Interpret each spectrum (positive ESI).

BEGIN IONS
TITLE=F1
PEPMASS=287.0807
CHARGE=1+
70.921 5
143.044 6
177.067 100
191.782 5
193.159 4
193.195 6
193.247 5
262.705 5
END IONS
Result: Candidate ion formulas, none certain: C9H21O6P2+, score 0.41. Retention time: 0.1 min.

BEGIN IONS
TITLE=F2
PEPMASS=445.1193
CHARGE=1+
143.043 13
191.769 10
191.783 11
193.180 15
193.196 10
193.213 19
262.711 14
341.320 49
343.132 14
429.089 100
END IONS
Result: Reads as siloxane background ion. A better scan would help confirm this. (p = 0.93). Retention time: 0.2 min.

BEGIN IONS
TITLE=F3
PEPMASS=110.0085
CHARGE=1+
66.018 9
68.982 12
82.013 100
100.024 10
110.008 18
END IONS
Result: Probably not a sample metabolite as such: magnesium adduct ion, MgC3H4NO2+. (p = 0.71). Retention time: 0.8 min.

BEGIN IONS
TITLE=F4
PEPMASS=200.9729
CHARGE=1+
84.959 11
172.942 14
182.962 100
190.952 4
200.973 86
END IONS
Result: Reads as inorganic or metal-containing ion. (p = 0.80). Retention time: 0.8 min.

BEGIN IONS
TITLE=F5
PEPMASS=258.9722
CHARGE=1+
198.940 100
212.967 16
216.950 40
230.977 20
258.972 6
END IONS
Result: Reads as inorganic or metal-containing ion. (p = 0.80). Retention time: 0.8 min.

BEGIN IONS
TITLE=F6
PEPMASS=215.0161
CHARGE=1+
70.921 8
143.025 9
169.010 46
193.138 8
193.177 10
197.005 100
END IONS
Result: Tentatively Citric acid, O=C(O)CC(O)(CC(=O)O)C(=O)O (C6H8O7, [M+Na]+). (p = 0.65). Retention time: 1.1 min.
Assigned peaks: 169.010 = C5H6NaO5+; 197.005 = C6H6NaO6+
Chance of each structure for C6H8O7 [M+Na]+: Citric acid, O=C(O)CC(O)(CC(=O)O)C(=O)O (0.65); 2-(dioxiran-3-ylmethyl)-2-hydroxybutanedioic acid, O=C(O)CC(O)(CC1OO1)C(=O)O (0.05); other (0.30)

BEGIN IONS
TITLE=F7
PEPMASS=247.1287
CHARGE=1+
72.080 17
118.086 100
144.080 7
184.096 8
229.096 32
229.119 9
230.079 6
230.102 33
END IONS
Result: Tentatively gamma-glutamylvaline, CC(C)C(NC(=O)CCC(N)C(=O)O)C(=O)O (C10H18N2O5, [M+H]+). (p = 0.52). Retention time: 2.0 min.
Assigned peaks: 72.080 = C4H10N+; 118.086 = C5H12NO2+; 184.096 = C9H14NO3+; 230.102 = C10H16NO5+
Chance of each structure for C10H18N2O5 [M+H]+: gamma-glutamylvaline, CC(C)C(NC(=O)CCC(N)C(=O)O)C(=O)O (0.52); 2-amino-5-[[(1S)-1-carboxybutyl]amino]-5-oxopentanoic acid, CCCC(NC(=O)CCC(N)C(=O)O)C(=O)O (0.08); other (0.40)

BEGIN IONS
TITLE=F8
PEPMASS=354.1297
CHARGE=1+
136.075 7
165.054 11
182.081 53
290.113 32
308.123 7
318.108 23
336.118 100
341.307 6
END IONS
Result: Tentatively Asp-Gly-Tyr, NC(CC(=O)O)C(=O)NCC(=O)NC(Cc1ccc(O)cc1)C(=O)O or a related isomer (C15H19N3O7, [M+H]+). (p = 0.61). Retention time: 2.1 min.
Assigned peaks: 136.075 = C8H10NO+; 165.054 = C9H9O3+; 182.081 = C9H12NO3+; 290.113 = C14H16N3O4+; 308.123 = C14H18N3O5+; 318.108 = C15H16N3O5+; 336.118 = C15H18N3O6+
Chance of each structure for C15H19N3O7 [M+H]+: Asp-Gly-Tyr, NC(CC(=O)O)C(=O)NCC(=O)NC(Cc1ccc(O)cc1)C(=O)O (0.61); other (0.39)

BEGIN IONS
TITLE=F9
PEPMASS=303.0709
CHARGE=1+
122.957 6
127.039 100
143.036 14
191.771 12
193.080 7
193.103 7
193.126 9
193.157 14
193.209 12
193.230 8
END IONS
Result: Ion formula probably C12H15O9+. Another ion of the same compound would help confirm this. (p = 0.59). Retention time: 2.2 min.
Assigned peaks: 127.039 = C6H7O3+

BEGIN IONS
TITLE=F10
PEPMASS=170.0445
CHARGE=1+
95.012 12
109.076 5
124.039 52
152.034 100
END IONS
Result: [M+H]+ of C7H7NO4, probably N-(2-furoyl)glycine, O=C(O)CNC(=O)c1ccco1. Class: Carboxylic acids and derivatives. (p = 0.76). Retention time: 2.8 min.
Assigned peaks: 95.012 = C5H3O2+ (*C(=O)c1ccco1); 124.039 = C6H6NO2+; 152.034 = C7H6NO3+
Chance of each structure for C7H7NO4 [M+H]+: N-(2-furoyl)glycine, O=C(O)CNC(=O)c1ccco1 (0.76); other (0.24)

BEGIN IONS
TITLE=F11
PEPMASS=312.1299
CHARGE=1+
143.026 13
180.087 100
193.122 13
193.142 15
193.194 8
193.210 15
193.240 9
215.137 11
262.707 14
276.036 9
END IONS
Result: Likely formula C12H17N5O5 ([M+H]+, ion C12H18N5O5+). (p = 0.79). Retention time: 3.1 min.
Assigned peaks: 180.087 = C7H10N5O+
Chance of each structure for C12H17N5O5 [M+H]+: N2,N2-Dimethylguanosine, CN(C)c1nc2c(ncn2C2OC(CO)C(O)C2O)c(=O)[nH]1 (0.43); other (0.57)

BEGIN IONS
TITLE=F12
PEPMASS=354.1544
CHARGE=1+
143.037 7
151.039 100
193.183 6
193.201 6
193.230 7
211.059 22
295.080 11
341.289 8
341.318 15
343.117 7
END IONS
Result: Ion formula probably C17H24NO7+. A better scan would help confirm this. (p = 0.81). Retention time: 4.5 min.
Assigned peaks: 151.039 = C8H7O3+; 211.059 = C10H11O5+; 295.080 = C14H15O7+

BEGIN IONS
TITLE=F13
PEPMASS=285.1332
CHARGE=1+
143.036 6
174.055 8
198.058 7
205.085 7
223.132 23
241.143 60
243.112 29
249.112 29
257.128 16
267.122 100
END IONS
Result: Likely formula C14H20O6 ([M+H]+, ion C14H21O6+). (p = 0.81). Retention time: 6.3 min.
Assigned peaks: 205.085 = C12H13O3+; 223.132 = C13H19O3+; 241.143 = C13H21O4+; 249.112 = C14H17O4+; 267.122 = C14H19O5+

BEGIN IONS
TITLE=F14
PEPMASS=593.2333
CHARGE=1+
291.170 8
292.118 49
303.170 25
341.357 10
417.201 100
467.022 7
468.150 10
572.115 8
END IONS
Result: Mass differences fit C6H8O6 to 417.201. Candidate ion formulas, none certain: C28H37N2O12+, score 0.69. If C28H37N2O12+: fragments: 468.150 C21H26NO11+, 417.201 C22H29N2O6+, 303.170 C17H23N2O3+, 292.118 C15H18NO5+, 291.170 C16H23N2O3+. Retention time: 6.5 min.

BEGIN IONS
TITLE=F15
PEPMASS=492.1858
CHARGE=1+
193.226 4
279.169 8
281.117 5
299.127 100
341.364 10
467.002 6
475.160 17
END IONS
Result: Likely formula C24H26O10 ([M+NH4]+, ion C24H30NO10+). A better scan would help confirm this. (p = 0.73). Retention time: 6.8 min.
Assigned peaks: 281.117 = C18H17O3+; 299.127 = C18H19O4+; 475.160 = C24H27O10+

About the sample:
Source: Homo sapiens
MS platform: LTQ Orbitrap
This injection: material: urine; time: 48 h; method: positive ionization, DDA, LTQ Orbitrap; treatment: bilberry (Vaccinium myrtillus) supplement
Data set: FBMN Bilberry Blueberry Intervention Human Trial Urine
